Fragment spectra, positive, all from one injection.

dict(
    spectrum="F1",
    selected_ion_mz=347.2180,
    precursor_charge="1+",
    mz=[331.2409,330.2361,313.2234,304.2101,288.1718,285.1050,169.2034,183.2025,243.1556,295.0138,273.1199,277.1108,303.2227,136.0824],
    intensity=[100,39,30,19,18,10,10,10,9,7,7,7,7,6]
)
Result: Losses from the precursor: HNCO to 304.2101. It comes off at 2.1 min.

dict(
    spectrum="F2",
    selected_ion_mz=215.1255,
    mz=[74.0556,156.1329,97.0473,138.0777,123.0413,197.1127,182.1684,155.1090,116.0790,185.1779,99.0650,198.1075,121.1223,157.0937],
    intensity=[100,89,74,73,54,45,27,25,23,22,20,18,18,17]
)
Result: Ion formula probably C11H19O4+. This spectrum alone may not be enough to confirm it. Some main peaks are unassigned, so the spectrum may be mixed. It comes off at 3.8 min.

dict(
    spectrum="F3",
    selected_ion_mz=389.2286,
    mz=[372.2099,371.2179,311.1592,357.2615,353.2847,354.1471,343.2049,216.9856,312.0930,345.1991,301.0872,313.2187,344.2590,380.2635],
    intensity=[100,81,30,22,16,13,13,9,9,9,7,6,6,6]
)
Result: Ion formula probably C21H34NaO5+. Some main peaks are unassigned, so the spectrum may be mixed. It comes off at 2.6 min.

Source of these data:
Organism: Homo sapiens
Acquired on: LTQ Orbitrap Velos
Time: 48 h
Treatment: icMERS-CoV infection
Material: primary lung fibroblasts
Method: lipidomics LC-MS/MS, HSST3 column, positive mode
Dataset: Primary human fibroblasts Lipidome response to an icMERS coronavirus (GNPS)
